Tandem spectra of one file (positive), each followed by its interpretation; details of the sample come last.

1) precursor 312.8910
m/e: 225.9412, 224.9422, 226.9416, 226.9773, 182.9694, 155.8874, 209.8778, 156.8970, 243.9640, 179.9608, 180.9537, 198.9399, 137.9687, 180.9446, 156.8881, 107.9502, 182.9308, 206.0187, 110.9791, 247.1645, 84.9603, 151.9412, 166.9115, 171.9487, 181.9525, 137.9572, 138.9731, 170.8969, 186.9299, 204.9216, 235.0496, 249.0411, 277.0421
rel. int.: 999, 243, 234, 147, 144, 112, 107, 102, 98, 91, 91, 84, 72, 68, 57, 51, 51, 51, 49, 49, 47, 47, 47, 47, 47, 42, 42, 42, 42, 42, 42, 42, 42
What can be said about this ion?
Reads as inorganic or metal-containing ion. (p = 0.65). Observed at 0.4 min.

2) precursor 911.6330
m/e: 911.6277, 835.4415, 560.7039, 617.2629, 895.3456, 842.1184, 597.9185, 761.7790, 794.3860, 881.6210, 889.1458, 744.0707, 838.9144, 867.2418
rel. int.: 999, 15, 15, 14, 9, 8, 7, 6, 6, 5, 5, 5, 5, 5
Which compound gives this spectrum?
Best ion formula, uncertain: C45H92NaO16+. Another ion of the same compound would help confirm this. Observed at 10.7 min.

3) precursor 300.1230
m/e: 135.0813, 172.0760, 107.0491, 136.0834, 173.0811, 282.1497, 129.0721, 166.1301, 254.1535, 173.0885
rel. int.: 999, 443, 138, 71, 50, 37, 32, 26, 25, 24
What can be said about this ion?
Best ion formula, uncertain: C17H18NO4+. (p = 0.63). Observed at 7.0 min.
Peak formulas, by exact mass: 172.0760 C11H10NO+ (loss of C6H8O3); 135.0813 C9H11O+ (loss of C8H7NO3); 107.0491 C7H7O+ (loss of C10H11NO3)
Ranked candidates for C17H17NO4 [M+H]+: 2-[2-(4-methoxyphenyl)ethylcarbamoyl]benzoic acid, COc1ccc(CCNC(=O)c2ccccc2C(=O)O)cc1 (0.17); COc1ccc(CCNC(=O)c2ccc3c(c2)OCO3)cc1 (0.04); other (0.79)

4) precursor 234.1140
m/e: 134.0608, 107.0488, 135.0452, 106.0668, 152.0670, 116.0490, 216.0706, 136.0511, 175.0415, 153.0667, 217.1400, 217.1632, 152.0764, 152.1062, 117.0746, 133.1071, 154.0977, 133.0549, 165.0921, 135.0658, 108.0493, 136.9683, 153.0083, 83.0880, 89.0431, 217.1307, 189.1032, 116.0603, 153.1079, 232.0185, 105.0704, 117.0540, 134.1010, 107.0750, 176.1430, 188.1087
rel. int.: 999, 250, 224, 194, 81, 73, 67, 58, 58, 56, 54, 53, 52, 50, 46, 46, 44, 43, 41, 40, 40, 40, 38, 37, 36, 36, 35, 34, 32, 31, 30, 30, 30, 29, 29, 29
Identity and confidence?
Best ion formula, uncertain: C13H16NO3+. (p = 0.50). Observed at 3.5 min.
Peak formulas, by exact mass: 165.0921 C10H13O2+ (loss of C3H3NO); 152.1062 C9H14NO+ (loss of C4H2O2); 135.0452 C8H7O2+ (loss of C5H9NO); 134.0608 C8H8NO+ (loss of C5H8O2); 116.0490 C8H6N+ (loss of C5H10O3); 107.0488 C7H7O+ (loss of C6H9NO2)

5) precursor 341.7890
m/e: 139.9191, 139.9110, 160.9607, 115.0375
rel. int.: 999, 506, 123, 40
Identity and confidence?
Reads as inorganic or metal-containing ion. (p = 0.65). Observed at 0.4 min.

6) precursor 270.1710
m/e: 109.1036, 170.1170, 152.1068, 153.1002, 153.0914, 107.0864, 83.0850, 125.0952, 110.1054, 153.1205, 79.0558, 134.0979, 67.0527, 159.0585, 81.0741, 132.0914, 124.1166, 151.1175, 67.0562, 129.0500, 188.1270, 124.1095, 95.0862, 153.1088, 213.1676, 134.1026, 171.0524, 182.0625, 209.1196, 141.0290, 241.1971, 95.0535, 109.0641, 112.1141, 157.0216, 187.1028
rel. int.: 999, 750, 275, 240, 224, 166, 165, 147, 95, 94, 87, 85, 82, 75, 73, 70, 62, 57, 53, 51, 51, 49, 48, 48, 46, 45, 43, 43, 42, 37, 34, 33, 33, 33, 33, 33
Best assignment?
Best ion formula, uncertain: C14H24NO4+. (p = 0.59). Observed at 3.9 min.
Peak formulas, by exact mass: 188.1270 C9H18NO3+ (loss of C5H6O); 170.1170 C9H16NO2+ (loss of C5H8O2); 153.0914 C9H13O2+ (loss of C5H11NO2); 152.1068 C9H14NO+ (loss of C5H10O3); 134.0979 C9H12N+ (loss of C5H12O4); 125.0952 C8H13O+ (loss of C6H11NO3); 107.0864 C8H11+ (loss of C6H13NO4); 95.0862 C7H11+ (loss of C7H13NO4); 83.0850 C6H11+ (loss of C8H13NO4); 67.0527 C5H7+

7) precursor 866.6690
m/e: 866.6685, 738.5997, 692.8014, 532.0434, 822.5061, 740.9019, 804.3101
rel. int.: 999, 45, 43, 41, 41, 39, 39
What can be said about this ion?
Best ion formula, uncertain: C48H93NNaO10+. Another ion of the same compound would help confirm this. Observed at 14.9 min.

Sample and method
Source given for the study: cover crops
Preparation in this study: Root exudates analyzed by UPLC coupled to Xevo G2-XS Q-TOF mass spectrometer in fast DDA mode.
Material: root exudate
Dataset: CoverCrop RootExudates LCMS/MS DDA
